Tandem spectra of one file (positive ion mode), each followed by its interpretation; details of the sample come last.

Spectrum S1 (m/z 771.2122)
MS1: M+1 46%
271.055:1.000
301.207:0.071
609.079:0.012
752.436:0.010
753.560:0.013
C37H39O18+; most likely C37H39O18 as [M]+. No structure assigned. Confidence 0.72. Retention time: 58.4 min. Collision energy 35.
Possible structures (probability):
  18% CC(=O)OCC1OC(Oc2cc(O)c3c(=O)c(-c4ccc(O)cc4)coc3c2)C=CC1OC1OC(COC(C)=O)C(OC(C)=O)C(OC(C)=O)C1OC(C)=O as [M+H]+
  8% Pelargonidin 3-(6''-ferulylglucoside)-5-glucoside, COc1cc(C=CC(=O)OCC2OC(Oc3cc4c(OC5OC(CO)C(O)C(O)C5O)cc(O)cc4[o+]c3-c3ccc(O)cc3)C(O)C(O)C2O)ccc1O as [M]+
  5% COc1cc(C=CC(=O)OCC2OC(Oc3cc(O)cc4[o+]c(-c5ccc(O)cc5)c(OC5OC(CO)C(O)C(O)C5O)cc34)C(O)C(O)C2O)ccc1O as [M]+
  69% something else

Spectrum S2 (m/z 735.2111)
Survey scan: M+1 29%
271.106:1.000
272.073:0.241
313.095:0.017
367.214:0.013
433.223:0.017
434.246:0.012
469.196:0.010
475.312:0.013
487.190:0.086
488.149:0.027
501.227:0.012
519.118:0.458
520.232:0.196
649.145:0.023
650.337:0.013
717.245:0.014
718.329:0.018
Ranked ion formulas (unconfirmed): C28H40N4O17P+ 0.14. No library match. Retention time: 58.7 min. Collision energy 35.

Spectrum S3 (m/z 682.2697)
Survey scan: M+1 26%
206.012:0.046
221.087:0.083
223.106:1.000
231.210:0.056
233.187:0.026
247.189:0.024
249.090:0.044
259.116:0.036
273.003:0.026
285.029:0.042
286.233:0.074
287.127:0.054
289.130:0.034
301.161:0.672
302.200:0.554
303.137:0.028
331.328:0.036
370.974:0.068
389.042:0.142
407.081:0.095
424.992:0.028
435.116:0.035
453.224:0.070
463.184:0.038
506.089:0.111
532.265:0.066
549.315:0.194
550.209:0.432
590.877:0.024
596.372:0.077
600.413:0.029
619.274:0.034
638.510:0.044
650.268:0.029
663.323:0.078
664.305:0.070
Ranked ion formulas (unconfirmed): C40H39F3N3O2S+ 0.29. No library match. Retention time: 58.6 min. Collision energy 35.

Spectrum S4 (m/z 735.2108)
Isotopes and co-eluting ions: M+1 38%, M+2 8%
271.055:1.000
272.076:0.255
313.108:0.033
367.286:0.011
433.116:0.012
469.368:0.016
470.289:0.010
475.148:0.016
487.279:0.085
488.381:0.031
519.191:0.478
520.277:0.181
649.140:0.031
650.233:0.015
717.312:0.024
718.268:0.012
Ranked ion formulas (unconfirmed): C30H43N2O15S2+ 0.21. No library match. Retention time: 58.7 min. Collision energy 35.

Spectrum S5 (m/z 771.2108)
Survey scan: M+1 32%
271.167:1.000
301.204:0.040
Tentative composition C37H39O18+. A better scan would help confirm this. Retention time: 58.4 min. Collision energy 35.

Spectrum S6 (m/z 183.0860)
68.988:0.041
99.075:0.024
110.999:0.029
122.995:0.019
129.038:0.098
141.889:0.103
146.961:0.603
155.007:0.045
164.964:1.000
Tentative composition C6H15O6+. Much of the strong signal is not assigned to this ion. Retention time: 58.2 min. Collision energy 35.

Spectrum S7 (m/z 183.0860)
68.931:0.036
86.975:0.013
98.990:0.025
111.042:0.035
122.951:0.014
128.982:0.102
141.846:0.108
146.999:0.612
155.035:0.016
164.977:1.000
Tentative composition C6H15O6+. A better scan would help confirm this. Much of the strong signal is not assigned to this ion. Retention time: 58.7 min. Collision energy 35.

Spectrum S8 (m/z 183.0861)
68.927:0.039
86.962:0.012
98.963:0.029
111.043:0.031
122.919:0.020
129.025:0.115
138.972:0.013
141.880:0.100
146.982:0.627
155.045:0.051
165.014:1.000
Tentative composition C6H15O6+. Much of the strong signal is not assigned to this ion. Retention time: 58.2 min. Collision energy 35.

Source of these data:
Listed for the study as a whole: Petroselinum crispum, blank sample
Instrument: LTQ-FT (Thermo Fisher Scientific)
This injection: organism: Petroselinum crispum; tissue: shoot; cultivar: Paramount
Project: LC-MS analysis of parsley
